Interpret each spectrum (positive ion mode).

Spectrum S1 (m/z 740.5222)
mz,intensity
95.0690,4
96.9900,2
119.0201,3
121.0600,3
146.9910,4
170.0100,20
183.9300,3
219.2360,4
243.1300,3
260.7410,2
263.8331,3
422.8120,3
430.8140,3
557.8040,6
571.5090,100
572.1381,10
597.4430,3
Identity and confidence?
Ion formula C41H75NO8P+; adduct and structure open. A better scan would help confirm this. Confidence 0.97. RT = 8.0 min.
Assigned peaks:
m/z 571.5090 C38H67O3+ (C3H8NO5P lost)

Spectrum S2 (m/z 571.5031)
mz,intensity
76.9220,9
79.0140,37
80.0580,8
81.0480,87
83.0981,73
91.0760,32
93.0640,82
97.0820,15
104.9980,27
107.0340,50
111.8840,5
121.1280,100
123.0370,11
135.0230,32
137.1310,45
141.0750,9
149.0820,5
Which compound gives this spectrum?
By mass alone: 149.0820 C7H9N4+, 107.0340 C3H7O4+. Formula: undetermined. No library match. RT = 8.0 min

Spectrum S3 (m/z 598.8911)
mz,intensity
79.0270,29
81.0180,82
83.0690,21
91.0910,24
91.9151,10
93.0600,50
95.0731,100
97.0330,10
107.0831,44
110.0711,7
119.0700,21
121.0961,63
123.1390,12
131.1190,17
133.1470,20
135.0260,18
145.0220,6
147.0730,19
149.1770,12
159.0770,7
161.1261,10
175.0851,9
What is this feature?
By mass alone: 119.0700 C5H11O3+, 110.0711 C5H8N3+. Formula: undetermined. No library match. RT = 8.4 min

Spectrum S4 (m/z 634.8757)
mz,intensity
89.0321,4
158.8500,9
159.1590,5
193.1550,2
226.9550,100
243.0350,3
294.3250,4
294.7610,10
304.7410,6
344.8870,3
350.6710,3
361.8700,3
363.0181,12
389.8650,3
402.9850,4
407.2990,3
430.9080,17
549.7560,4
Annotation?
Likely inorganic or metal-containing ion. Confidence 0.65. RT = 8.3 min

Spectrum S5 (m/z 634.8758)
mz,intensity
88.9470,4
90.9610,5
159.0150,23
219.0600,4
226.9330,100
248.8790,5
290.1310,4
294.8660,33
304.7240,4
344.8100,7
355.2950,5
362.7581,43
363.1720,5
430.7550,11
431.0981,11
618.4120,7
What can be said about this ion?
Likely inorganic or metal-containing ion. Confidence 0.65. RT = 9.1 min

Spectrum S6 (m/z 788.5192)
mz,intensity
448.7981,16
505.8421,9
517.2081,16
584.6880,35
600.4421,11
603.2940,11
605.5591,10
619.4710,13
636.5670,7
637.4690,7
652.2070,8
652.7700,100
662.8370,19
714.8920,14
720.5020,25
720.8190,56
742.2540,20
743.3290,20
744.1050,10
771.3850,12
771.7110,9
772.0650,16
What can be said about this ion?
Ion formula C43H76NNaO8P+; adduct and structure open. Another ion of the same compound would help confirm this. Much of the strong signal is not assigned to this ion. RT = 8.3 min

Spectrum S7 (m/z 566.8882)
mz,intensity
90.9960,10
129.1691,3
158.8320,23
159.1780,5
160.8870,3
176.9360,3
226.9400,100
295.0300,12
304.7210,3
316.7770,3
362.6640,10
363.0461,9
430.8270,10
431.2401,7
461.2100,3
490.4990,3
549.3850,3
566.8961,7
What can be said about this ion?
Likely inorganic or metal-containing ion. Confidence 0.65. RT = 9.1 min

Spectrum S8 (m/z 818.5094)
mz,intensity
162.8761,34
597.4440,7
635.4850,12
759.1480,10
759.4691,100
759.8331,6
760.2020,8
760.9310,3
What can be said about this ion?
Best ion formula, uncertain: C44H78KNO8P+. Another ion of the same compound would help confirm this. Confidence 0.72. RT = 8.1 min.
Assigned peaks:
m/z 759.4691 C42H73KO7P+ (C2H5NO lost)

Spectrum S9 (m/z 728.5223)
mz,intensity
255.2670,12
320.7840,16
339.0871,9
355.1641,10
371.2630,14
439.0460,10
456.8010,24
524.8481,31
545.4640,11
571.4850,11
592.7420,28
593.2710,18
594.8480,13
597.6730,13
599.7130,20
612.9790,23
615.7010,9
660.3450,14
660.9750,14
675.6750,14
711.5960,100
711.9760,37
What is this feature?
Best ion formula, uncertain: C40H75NO8P+. A better scan would help confirm this. Much of the strong signal is not assigned to this ion. RT = 7.8 min

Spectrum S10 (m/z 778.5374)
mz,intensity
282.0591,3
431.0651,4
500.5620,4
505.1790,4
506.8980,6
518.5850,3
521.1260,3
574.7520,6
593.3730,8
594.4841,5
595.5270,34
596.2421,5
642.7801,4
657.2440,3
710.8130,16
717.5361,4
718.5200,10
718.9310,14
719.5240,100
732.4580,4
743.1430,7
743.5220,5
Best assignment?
A weak lead: PC 36:6, C44H76NO8P, [M+H]+. Confidence 0.58. RT = 7.8 min.
Assigned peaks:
m/z 594.4841 C32H69NO6P+ (C12H8O2 lost)
m/z 595.5270 C37H71O5+ (C7H6NO3P lost)
m/z 719.5240 C42H74NO6P+•

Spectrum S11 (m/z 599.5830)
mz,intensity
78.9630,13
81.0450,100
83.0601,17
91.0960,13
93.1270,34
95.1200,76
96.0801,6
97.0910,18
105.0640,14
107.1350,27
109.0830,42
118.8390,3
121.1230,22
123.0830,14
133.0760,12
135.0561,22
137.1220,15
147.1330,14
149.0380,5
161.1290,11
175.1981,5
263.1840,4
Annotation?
By mass alone: 133.0760 C8H9N2+, 83.0601 C4H7N2+, 81.0450 C4H5N2+. Formula: undetermined. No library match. RT = 8.0 min

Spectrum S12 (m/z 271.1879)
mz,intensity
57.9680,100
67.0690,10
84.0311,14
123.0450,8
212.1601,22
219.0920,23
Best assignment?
Ion formula C13H28NaO4+; adduct and structure open. Another ion of the same compound would help confirm this. Much of the strong signal is not assigned to this ion. RT = 7.7 min

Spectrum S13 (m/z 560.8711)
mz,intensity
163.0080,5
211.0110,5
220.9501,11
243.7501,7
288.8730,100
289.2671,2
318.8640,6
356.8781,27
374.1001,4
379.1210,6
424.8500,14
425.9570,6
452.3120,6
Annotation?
Likely inorganic or metal-containing ion. Confidence 0.65. RT = 7.8 min

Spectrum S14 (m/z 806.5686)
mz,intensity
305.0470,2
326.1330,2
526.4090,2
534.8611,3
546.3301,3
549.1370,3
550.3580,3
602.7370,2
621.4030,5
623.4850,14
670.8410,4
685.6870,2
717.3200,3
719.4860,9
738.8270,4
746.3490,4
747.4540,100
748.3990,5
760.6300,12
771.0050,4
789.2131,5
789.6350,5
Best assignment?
Best ion formula, uncertain: C46H81NO8P+. Much of the strong signal is not assigned to this ion. RT = 8.5 min

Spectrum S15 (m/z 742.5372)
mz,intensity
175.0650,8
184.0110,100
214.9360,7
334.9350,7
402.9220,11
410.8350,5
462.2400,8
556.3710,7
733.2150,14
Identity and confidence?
Best ion formula, uncertain: C41H77NO8P+. A better scan would help confirm this. Much of the strong signal is not assigned to this ion. RT = 8.8 min

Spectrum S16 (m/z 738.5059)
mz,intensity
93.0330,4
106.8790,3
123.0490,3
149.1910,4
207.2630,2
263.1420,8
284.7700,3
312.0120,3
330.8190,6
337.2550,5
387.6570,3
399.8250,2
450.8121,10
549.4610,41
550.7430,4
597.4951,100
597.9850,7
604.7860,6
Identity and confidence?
Best ion formula, uncertain: C41H73NO8P+. RT = 9.0 min

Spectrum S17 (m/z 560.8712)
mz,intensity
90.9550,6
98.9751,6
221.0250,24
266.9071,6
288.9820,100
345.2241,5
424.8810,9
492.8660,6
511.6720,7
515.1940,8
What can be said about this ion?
Likely inorganic or metal-containing ion. Confidence 0.65. RT = 8.3 min

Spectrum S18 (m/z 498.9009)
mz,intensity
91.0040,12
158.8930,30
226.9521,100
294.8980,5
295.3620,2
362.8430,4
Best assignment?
Likely inorganic or metal-containing ion. Confidence 0.65. RT = 9.2 min

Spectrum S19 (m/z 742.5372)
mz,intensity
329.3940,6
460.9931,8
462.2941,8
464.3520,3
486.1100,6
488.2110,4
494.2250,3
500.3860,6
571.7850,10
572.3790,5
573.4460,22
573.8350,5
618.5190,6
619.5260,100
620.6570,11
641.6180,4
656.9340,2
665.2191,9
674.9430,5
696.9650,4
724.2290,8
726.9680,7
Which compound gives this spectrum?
Best ion formula, uncertain: C41H77NO8P+. RT = 8.1 min

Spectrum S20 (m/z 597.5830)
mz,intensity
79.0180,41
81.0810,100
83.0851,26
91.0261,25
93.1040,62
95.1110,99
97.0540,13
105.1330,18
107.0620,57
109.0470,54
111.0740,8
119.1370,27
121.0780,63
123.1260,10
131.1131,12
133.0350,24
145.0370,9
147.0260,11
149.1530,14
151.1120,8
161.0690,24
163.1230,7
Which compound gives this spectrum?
By mass alone: 163.1230 C10H15N2+, 83.0851 C6H11+, 79.0180 C5H3O+. Formula: undetermined. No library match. RT = 8.5 min

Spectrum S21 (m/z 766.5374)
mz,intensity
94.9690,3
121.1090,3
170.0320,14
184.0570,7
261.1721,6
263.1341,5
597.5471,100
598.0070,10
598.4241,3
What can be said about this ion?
A weak lead: PE 38:5, C43H76NO8P, [M+H]+. Confidence 0.53. RT = 8.2 min.
Assigned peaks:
m/z 597.5471 C40H71NO2+•

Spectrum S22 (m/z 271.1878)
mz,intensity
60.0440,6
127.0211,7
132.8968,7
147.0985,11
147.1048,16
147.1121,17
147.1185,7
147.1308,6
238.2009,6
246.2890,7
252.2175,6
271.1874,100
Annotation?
Ion formula C13H28NaO4+; adduct and structure open. Another ion of the same compound would help confirm this. RT = 8.7 min

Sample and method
Species: Komagataella phaffii
Instrument: Orbitrap ID-X
Preparation in this study: Reverse phase Acquity HSS T3 column (2.1x150 mm, 1.8 um), ACN/water and IPA/ACN with ammonium formate and formic acid, 23 min gradient; Orbitrap ID-X, positive mode, MSn with ion trap MS3.
Method: reverse phase, positive mode, MSn (MS3) on Orbitrap ID-X
Material: yeast cells
Study: Komagataella phaffii lipids RP IDX
